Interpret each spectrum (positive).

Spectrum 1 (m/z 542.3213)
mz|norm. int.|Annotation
146.981|100|C2H5NaO4P+
483.249|75|C23H41NaO7P+ (C3H9N lost)
337.272|74|
542.323|29|C26H50NNaO7P+ precursor
484.251|23|
338.276|19|
86.096|8|C5H12N+
240.101|7|
104.109|6|
359.256|6|
485.251|5|
360.256|5|
337.208|4|
539.320|3|
109.098|3|
473.198|3|
Interpretation: Ion C26H50NNaO7P+, likely [M+Na]+ of C26H50NO7P; structure open. Class: Glycerophospholipids. (p = 1.00). It comes off at 403 s.

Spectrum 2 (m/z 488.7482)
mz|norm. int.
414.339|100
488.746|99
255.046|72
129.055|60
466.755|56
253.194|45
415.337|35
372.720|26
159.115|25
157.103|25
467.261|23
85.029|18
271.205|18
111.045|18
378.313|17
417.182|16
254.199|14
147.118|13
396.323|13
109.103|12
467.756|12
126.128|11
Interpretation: Small ions: 126.128 C8H16N+, 85.029 C4H5O2+. Formula: undetermined. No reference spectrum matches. It comes off at 280 s.

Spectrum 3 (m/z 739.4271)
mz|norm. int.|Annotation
253.194|100|C19H25+
577.374|48|C33H53O8+
433.258|39|C25H37O6+
271.205|39|C19H27O+
739.426|19|C39H63O13+ precursor
254.198|19|
578.379|14|
434.260|13|
157.100|12|C12H13+
145.049|11|C6H9O4+
283.241|10|C21H31+
115.075|9|C6H11O2+
167.106|8|C10H15O2+
272.210|7|
397.314|6|
159.116|6|C12H15+
147.117|5|C11H15+
85.029|5|C4H5O2+
255.209|5|
127.038|4|
379.301|4|C27H39O+
579.382|4|
Interpretation: [M+H-H2O]+ of C39H64O14; a weak lead is CC(CCC1(O)OC2CC3C4CC=C5CC(OC6OC(CO)C(O)C(O)C6O)CCC5(C)C4CCC3(C)C2C1C)COC1OC(CO)C(O)C(O)C1O or something close to it. Class: Steroids and steroid derivatives. (p = 0.51). It comes off at 277 s.
Chance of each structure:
0.13 CC(CCC1(O)OC2CC3C4CC=C5CC(OC6OC(CO)C(O)C(O)C6O)CCC5(C)C4CCC3(C)C2C1C)COC1OC(CO)C(O)C(O)C1O as [M+H-H2O]+
0.13 Funkioside C, CC1CCC2(OC1)OC1CC3C4CC=C5CC(OC6OC(CO)C(OC7OC(CO)C(O)C(O)C7O)C(O)C6O)CCC5(C)C4CCC3(C)C1C2C as [M+H]+
0.07 Melongoside F, CC1CCC2(OC1)OC1CC3C4CC=C5CC(OC6OC(CO)C(O)C(O)C6OC6OC(CO)C(O)C(O)C6O)CCC5(C)C4CCC3(C)C1C2C as [M+H]+
0.04 CC1CCC2(OC1)OC1CC3C4CC=C5CC(OC6OC(CO)C(O)C(OC7OC(CO)C(O)C(O)C7O)C6O)CCC5(C)C4CCC3(C)C1C2C as [M+H]+
0.63 none of these

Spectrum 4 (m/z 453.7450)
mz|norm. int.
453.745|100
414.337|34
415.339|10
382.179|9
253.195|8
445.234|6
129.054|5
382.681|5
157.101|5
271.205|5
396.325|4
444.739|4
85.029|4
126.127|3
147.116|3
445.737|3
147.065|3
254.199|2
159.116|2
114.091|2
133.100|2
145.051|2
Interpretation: Small ions: 157.101 C12H13+, 147.116 C11H15+, 133.100 C10H13+, 126.127 C8H16N+, 85.029 C4H5O2+. Formula: undetermined. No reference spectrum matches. It comes off at 269 s.

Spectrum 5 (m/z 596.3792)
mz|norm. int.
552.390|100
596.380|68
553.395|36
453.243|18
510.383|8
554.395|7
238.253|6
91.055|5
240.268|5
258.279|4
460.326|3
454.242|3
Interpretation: Precursor loses CO2 to 552.390. Small ions: 91.055 C7H7+. Formula: undetermined. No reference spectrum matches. It comes off at 317 s.

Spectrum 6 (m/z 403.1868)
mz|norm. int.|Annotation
218.081|100|C12H12NO3+
190.049|62|C10H8NO3+
172.039|26|C10H6NO2+
219.083|13|
204.063|9|
148.038|8|C8H6NO2+
173.040|5|
191.056|4|
Interpretation: Ion C21H27N2O6+, likely [M+H]+ of C21H26N2O6; structure open. (p = 0.84). It comes off at 277 s.

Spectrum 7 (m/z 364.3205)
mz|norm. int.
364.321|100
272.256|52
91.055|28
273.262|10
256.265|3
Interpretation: Best ion formula, uncertain: C23H42NO2+. The call may need more than this one scan. It comes off at 301 s.

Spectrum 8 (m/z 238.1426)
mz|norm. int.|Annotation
178.122|100|C11H16NO+ (C2H4O2 lost)
136.111|34|C9H14N+
148.074|22|
238.144|17|C13H20NO3+ precursor
179.128|13|
109.065|12|C7H9O+
108.082|7|
119.085|7|C9H11+
150.129|6|
98.975|5|
107.072|5|
137.095|4|
135.101|4|C6H15O3+
Interpretation: Ion C13H20NO3+, likely [M+H]+ of C13H19NO3; structure open. (p = 0.85). It comes off at 324 s.

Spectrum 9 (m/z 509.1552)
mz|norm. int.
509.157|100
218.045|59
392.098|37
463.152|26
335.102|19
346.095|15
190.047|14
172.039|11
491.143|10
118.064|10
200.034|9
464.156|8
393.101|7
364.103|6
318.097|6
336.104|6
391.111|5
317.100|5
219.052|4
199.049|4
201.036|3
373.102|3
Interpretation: Precursor loses H2O to 491.143, CH2O2 to 463.152. Small ions: 118.064 C8H8N+. Ranked ion formulas (unconfirmed): C26H25N2O9+ (96% of fragment height). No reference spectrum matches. It comes off at 286 s.

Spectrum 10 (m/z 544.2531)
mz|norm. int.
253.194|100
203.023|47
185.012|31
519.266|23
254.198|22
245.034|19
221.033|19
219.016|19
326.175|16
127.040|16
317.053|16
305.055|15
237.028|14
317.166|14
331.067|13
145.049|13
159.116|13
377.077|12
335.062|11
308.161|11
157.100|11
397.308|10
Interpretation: Small ions: 159.116 C12H15+, 157.100 C12H13+. Formula: undetermined. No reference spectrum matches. It comes off at 278 s.

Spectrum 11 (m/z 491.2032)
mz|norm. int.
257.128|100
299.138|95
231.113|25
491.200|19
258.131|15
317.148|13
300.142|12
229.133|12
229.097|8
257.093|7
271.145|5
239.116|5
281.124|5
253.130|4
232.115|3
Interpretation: Formula: undetermined. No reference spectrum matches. It comes off at 307 s.

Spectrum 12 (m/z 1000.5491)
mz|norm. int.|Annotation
1000.548|100|C50H82NO19+ precursor
253.195|3|C19H25+
147.065|2|C6H11O4+
129.055|2|C6H9O3+
414.337|1|C27H44NO2+
114.091|1|C6H12NO+
271.206|1|C19H27O+
133.049|1|C5H9O4+
396.329|1|
115.039|1|C5H7O3+
85.028|1|C4H5O2+
Interpretation: [M+H]+ of C50H81NO19; a weak lead is CC1CCC2(NC1)OC1CC3C4CC=C5CC(OC6OC(CO)C(OC7OC(C)C(O)C(O)C7OC7OCC(O)C(O)C7O)C(O)C6OC6OC(C)C(O)C(O)C6O)CCC5(C)C4CCC3(C)C1C2C or something close to it. (p = 0.52). It comes off at 272 s.
Chance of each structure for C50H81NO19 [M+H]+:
0.10 CC1CCC2(NC1)OC1CC3C4CC=C5CC(OC6OC(CO)C(OC7OC(C)C(O)C(O)C7OC7OCC(O)C(O)C7O)C(O)C6OC6OC(C)C(O)C(O)C6O)CCC5(C)C4CCC3(C)C1C2C
0.04 CC1CCC2(NC1)OC1CC3C4CC=C5CC(OC6OC(CO)C(OC7OC(C)C(O)C(O)C7O)C(OC7OCC(O)C(O)C7O)C6OC6OC(C)C(O)C(O)C6O)CCC5(C)C4CCC3(C)C1C2C
0.86 none of these

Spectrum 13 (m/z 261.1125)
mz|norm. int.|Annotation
131.049|100|C9H7O+
189.054|90|C11H9O3+ (C4H8O lost)
159.043|11|C10H7O2+
132.052|11|
190.057|8|
103.054|7|C8H7+
133.062|4|
Interpretation: [M+H]+ of C15H16O4; a weak lead is Isomeranzin, COc1ccc2ccc(=O)oc2c1CC(=O)C(C)C or something close to it. Class: Coumarins and derivatives. (p = 0.56). It comes off at 316 s.
Chance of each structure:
0.13 Meranzin, COc1ccc2ccc(=O)oc2c1CC(O)C(C)(C)O as [M+H-H2O]+
0.09 Isomeranzin, COc1ccc2ccc(=O)oc2c1CC(=O)C(C)C as [M+H]+
0.08 Meranzin, COc1ccc2ccc(=O)oc2c1CC1OC1(C)C as [M+H]+
0.70 none of these

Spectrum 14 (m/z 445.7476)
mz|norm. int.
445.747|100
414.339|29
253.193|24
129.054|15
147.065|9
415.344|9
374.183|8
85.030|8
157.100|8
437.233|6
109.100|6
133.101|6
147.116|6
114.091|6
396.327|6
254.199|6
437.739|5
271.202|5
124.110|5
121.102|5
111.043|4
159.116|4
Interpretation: Small ions: 159.116 C12H15+, 147.116 C11H15+, 133.101 C10H13+, 121.102 C9H13+. Formula: undetermined. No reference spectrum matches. It comes off at 273 s.

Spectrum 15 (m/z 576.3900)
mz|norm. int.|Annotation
576.390|100|C33H54NO7+ precursor
253.194|11|C19H25+
558.379|7|C33H52NO6+ (H2O lost)
157.101|3|C12H13+
559.380|2|
271.206|2|C19H27O+
254.200|2|
114.092|2|C6H12NO+
147.117|1|C11H15+
433.258|1|C25H37O6+
126.127|1|C8H16N+
159.116|1|C12H15+
133.101|1|C10H13+
109.102|1|C8H13+
145.100|1|C11H13+
272.210|1|
121.100|1|C9H13+
414.336|1|C27H44NO2+
560.388|1|
Interpretation: [M+H]+ of C33H53NO7; a weak lead is 3beta-{O-glucopyranosyloxy}-22alphaN-spirosol-5-ene, CC1CCC2(NC1)OC1CC3C4CC=C5CC(OC6OC(CO)C(O)C(O)C6O)CCC5(C)C4CCC3(C)C1C2C or something close to it. (p = 0.57). It comes off at 269 s.
Chance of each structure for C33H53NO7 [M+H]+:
0.57 3beta-{O-glucopyranosyloxy}-22alphaN-spirosol-5-ene, CC1CCC2(NC1)OC1CC3C4CC=C5CC(OC6OC(CO)C(O)C(O)C6O)CCC5(C)C4CCC3(C)C1C2C
0.43 none of these

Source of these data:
Source given for the study: food metagenome
MS platform: maXis
Preparation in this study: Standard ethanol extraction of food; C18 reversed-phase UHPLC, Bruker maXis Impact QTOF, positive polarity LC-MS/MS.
Material: Eggplant_raw
Method: C18 UHPLC, positive mode, maXis Impact
Extract: ethanol
Data set: GFOP - Food - plate26 fruit/veg mixed
Accession: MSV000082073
